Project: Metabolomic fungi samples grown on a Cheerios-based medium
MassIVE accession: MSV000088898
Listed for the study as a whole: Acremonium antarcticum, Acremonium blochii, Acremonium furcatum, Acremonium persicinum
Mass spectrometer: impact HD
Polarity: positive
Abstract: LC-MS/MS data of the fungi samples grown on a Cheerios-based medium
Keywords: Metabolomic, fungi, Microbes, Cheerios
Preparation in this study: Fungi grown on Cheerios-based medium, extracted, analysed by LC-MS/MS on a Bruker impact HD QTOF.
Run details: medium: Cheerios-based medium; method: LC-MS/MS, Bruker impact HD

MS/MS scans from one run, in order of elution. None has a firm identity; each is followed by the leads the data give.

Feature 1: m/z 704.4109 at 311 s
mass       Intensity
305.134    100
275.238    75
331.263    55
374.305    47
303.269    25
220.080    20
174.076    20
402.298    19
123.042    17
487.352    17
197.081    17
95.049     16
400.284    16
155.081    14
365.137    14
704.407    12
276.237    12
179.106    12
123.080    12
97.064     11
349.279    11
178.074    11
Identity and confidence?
By mass alone: 95.049 C6H7O+.

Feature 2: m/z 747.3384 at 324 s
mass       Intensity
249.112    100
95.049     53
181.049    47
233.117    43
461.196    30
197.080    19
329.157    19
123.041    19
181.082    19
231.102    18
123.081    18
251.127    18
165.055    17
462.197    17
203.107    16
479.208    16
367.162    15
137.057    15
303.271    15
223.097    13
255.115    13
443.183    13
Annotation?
By mass alone: 95.049 C6H7O+.

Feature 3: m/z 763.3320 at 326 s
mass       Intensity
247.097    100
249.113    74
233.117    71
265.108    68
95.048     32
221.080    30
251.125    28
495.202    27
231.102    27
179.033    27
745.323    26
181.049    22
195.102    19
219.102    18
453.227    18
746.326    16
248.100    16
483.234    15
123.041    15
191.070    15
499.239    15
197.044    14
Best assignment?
Assigned ions: 495.202 C28H31O8+, 249.113 C14H17O4+, 247.097 C14H15O4+, 233.117 C14H17O3+, 221.080 C12H13O4+, 95.048 C6H7O+. Ion formula probably C42H51O13+. (p = 0.64)

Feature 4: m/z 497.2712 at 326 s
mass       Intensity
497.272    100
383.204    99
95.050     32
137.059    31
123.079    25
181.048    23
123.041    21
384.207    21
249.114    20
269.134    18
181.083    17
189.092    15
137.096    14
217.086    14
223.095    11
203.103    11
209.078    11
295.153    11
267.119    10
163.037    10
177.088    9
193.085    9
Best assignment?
By mass alone: 95.050 C6H7O+.

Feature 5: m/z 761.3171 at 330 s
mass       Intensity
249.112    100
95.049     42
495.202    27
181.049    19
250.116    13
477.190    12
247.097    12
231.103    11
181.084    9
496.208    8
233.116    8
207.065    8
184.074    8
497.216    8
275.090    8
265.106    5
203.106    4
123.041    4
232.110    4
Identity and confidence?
C42H49O13+; most likely C42H48O13 as [M+H]+. No structure assigned. A better scan would help confirm this. (p = 0.71)

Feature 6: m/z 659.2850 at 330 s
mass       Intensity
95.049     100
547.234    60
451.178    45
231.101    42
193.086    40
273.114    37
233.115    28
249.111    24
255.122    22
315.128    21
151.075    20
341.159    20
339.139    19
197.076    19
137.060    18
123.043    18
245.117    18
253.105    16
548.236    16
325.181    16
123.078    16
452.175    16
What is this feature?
No annotation.

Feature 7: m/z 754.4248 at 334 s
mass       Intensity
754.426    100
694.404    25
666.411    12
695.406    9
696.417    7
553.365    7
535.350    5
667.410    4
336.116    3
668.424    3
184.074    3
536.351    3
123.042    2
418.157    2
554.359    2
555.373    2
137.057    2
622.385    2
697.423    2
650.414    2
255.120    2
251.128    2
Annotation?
Neutral losses: C2H4O2 to 694.404, C3H2O3 to 668.424.

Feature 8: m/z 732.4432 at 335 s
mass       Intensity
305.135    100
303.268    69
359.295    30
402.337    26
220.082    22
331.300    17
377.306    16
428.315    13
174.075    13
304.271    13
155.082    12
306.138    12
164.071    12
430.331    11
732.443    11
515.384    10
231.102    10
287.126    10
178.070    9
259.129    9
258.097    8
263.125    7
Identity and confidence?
Formula candidates: C39H62N3O10+, score 0.16.

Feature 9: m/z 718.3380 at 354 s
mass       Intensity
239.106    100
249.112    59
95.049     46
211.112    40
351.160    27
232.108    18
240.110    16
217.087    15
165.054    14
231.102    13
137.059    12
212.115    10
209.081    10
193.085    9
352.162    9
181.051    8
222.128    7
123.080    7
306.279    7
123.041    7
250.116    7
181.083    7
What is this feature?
By mass alone: 95.049 C6H7O+.

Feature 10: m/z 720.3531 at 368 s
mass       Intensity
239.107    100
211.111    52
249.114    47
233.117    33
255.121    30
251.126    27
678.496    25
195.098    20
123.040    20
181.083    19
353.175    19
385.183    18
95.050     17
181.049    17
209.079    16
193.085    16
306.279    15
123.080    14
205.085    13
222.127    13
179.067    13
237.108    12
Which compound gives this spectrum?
Not annotated.
